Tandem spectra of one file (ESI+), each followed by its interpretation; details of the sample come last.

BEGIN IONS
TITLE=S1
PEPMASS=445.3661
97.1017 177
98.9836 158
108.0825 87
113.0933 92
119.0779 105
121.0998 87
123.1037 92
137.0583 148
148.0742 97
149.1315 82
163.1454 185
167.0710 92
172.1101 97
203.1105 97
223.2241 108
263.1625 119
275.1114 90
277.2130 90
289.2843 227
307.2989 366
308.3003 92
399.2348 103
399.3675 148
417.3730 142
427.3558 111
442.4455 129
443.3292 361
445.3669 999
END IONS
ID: Precursor loses H2O to 427.3558. Tentative composition C29H49O3+. This scan alone may not settle the call. RT 545 s.

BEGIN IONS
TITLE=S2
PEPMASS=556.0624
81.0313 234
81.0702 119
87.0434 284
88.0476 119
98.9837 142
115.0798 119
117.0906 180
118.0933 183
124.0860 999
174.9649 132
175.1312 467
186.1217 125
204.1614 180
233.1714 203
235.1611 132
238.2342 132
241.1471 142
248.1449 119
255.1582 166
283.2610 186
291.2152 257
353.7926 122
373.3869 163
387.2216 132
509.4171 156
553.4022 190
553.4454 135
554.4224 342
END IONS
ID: By mass alone: 124.0860 C6H10N3+, 87.0434 C4H7O2+, 81.0702 C6H9+. RT 542 s.

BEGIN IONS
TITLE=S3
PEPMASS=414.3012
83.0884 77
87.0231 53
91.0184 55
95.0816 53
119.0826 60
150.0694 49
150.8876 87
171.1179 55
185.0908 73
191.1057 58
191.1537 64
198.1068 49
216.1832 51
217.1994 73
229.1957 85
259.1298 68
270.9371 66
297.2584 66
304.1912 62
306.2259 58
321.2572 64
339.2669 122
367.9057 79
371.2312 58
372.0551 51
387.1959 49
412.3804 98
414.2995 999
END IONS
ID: Precursor loses C2H5NO2 to 339.2669. Peaks explained: 339.2669 C24H35O+, 321.2572 C24H33+, 297.2584 C22H33+, 229.1957 C17H25+. Tentative composition C26H40NO3+. RT 565 s.

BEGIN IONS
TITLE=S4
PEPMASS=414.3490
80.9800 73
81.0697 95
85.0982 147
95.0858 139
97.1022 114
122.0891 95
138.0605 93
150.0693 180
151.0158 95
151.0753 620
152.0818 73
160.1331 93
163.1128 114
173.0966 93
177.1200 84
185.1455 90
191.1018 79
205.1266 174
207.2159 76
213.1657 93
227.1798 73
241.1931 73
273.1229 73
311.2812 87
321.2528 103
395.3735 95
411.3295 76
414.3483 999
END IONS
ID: By mass alone: 95.0858 C7H11+, 81.0697 C6H9+. RT 548 s.

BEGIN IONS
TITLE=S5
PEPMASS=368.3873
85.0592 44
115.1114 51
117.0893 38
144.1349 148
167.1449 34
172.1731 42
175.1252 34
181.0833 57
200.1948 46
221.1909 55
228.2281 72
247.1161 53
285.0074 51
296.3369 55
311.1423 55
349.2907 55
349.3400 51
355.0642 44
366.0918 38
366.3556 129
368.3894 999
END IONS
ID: Tentative composition C24H50NO+. This scan alone may not settle the call. RT 538 s.

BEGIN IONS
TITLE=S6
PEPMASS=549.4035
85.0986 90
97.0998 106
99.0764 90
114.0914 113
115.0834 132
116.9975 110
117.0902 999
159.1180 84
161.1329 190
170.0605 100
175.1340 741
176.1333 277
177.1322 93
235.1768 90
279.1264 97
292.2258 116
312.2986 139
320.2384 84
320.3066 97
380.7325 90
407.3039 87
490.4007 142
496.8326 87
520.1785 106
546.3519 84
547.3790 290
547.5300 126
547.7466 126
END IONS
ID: By mass alone: 161.1329 C12H17+, 114.0914 C6H12NO+. RT 542 s.

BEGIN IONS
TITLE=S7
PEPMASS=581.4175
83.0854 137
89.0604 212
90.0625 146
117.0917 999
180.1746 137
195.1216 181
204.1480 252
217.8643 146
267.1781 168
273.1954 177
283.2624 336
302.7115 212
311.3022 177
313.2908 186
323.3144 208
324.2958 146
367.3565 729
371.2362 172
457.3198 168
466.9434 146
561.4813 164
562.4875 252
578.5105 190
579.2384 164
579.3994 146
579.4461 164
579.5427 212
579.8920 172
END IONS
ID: By mass alone: 117.0917 C6H13O2+, 89.0604 C4H9O2+, 83.0854 C6H11+. RT 559 s.

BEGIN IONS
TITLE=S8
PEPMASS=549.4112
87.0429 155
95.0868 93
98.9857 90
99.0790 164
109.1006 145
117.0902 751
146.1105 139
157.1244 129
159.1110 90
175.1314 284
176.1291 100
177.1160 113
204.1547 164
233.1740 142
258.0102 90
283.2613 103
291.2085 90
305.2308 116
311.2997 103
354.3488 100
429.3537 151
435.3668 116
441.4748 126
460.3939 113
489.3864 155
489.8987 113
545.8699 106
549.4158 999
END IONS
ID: Tentative composition C33H57O6+. This scan alone may not settle the call. RT 541 s.

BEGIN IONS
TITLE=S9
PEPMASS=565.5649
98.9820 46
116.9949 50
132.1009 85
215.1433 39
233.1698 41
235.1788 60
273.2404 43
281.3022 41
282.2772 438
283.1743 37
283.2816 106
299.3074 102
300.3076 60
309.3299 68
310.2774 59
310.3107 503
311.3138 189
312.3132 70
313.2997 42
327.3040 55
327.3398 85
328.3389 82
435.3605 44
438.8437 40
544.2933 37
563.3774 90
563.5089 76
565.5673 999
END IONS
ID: Assigned ions: 310.3107 C20H40NO+, 282.2772 C18H36NO+, 132.1009 C6H14NO2+. Tentative composition C36H73N2O2+. RT 546 s.

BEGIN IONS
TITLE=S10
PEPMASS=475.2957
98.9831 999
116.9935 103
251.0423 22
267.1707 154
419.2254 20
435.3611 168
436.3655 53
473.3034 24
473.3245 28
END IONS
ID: Tentative composition C28H44O4P+. This scan alone may not settle the call. (p = 0.87). RT 548 s.
Possible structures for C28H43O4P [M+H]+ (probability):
- CC(C)(C)CC(C)(C)c1ccc(OP(=O)(O)Oc2ccc(C(C)(C)CC(C)(C)C)cc2)cc1 0.12
- bis(2,4-ditert-butylphenyl) hydrogen phosphate, CC(C)(C)c1ccc(OP(=O)(O)Oc2ccc(C(C)(C)C)cc2C(C)(C)C)c(C(C)(C)C)c1 0.04
- not listed 0.84

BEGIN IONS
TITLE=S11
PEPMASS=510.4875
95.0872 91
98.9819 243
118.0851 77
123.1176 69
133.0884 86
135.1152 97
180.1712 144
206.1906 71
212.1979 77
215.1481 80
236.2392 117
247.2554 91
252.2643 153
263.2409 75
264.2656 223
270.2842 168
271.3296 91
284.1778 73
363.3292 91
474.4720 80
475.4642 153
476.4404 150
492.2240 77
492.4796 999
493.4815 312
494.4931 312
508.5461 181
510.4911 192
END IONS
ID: Peaks explained: 492.4796 C32H62NO2+, 206.1906 C14H24N+, 123.1176 C9H15+, 118.0851 C5H12NO2+. C32H64NO3+; most likely C32H63NO3 as [M+H]+. No structure assigned. RT 565 s.

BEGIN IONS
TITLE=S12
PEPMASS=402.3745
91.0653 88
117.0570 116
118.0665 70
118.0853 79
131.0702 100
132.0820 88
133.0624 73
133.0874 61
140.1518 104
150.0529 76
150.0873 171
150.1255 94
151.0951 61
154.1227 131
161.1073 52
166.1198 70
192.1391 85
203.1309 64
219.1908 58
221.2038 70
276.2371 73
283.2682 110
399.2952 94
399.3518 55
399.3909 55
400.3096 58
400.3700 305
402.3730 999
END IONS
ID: Tentative composition C27H48NO+. This scan alone may not settle the call. RT 549 s.

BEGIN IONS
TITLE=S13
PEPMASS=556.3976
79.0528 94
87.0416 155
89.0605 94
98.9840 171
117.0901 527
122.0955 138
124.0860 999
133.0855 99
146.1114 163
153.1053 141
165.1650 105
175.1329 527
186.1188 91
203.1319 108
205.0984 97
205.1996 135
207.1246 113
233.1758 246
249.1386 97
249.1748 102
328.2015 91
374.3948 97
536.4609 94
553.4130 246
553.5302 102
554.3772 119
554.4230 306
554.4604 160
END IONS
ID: By mass alone: 124.0860 C6H10N3+, 122.0955 C8H12N+, 89.0605 C4H9O2+. RT 543 s.

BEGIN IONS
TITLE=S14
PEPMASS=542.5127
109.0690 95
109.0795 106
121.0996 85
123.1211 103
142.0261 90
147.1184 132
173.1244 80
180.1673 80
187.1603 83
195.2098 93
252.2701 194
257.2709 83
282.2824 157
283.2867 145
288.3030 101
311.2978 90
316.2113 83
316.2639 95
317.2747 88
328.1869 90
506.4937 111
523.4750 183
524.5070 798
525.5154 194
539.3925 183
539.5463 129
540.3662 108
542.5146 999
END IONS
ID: Main product ions: 506.4937 C33H64NO2+, 195.2098 C14H27+. Tentative composition C33H68NO4+. RT 548 s.

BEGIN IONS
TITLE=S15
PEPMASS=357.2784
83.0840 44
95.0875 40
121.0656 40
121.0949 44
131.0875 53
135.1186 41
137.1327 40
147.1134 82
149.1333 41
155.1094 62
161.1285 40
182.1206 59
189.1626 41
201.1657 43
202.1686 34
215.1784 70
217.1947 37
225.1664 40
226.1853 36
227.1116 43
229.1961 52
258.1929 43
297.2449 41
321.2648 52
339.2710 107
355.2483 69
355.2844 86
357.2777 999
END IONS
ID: Tentative composition C24H37O2+. RT 540 s.

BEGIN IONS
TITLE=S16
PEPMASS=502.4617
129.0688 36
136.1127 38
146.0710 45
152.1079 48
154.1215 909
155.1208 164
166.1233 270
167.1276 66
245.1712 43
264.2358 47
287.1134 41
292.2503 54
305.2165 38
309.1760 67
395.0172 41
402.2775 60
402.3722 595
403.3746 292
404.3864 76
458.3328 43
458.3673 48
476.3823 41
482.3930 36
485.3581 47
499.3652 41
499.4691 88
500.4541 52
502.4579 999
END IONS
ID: Tentatively N-[2-(4-hydroxyphenyl)ethyl]pentacosanamide, CCCCCCCCCCCCCCCCCCCCCCCCC(=O)NCCc1ccc(O)cc1 or a related isomer (C33H59NO2, [M+H]+). This scan alone may not settle the call. (p = 0.67). RT 566 s.
Possible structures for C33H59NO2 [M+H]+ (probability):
- N-[2-(4-hydroxyphenyl)ethyl]pentacosanamide, CCCCCCCCCCCCCCCCCCCCCCCCC(=O)NCCc1ccc(O)cc1 0.17
- not listed 0.83

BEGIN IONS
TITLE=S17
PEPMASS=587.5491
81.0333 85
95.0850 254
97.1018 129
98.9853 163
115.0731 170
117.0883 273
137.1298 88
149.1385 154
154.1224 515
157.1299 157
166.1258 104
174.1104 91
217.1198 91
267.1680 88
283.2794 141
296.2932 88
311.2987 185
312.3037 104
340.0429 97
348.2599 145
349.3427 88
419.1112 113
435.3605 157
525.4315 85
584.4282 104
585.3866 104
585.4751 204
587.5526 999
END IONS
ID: By mass alone: 149.1385 C5H17N4O+, 97.1018 C7H13+, 95.0850 C7H11+. RT 551 s.

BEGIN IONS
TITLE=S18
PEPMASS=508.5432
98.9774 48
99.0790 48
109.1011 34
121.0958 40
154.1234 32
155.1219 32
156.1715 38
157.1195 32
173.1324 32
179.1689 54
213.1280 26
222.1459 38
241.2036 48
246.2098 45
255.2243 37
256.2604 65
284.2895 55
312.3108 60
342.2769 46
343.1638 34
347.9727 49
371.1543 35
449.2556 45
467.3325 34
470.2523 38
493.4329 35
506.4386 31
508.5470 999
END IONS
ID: Tentative composition C34H70NO+. This scan alone may not settle the call. RT 552 s.

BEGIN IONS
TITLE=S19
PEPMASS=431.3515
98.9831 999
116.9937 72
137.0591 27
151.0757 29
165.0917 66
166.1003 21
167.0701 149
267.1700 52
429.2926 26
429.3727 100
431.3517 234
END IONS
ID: Tentative composition C28H47O3+. This scan alone may not settle the call. Some main peaks are unassigned, so the spectrum may be mixed. RT 556 s.

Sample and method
Species: Homo sapiens
Instrument: maXis
Study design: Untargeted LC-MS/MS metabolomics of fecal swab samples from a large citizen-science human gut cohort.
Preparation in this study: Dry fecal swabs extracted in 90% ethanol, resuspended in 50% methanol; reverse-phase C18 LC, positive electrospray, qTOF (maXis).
Material: feces
Extract: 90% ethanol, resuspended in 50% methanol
Project: AmericanGut3K dataset
Tags: Fecal
Repository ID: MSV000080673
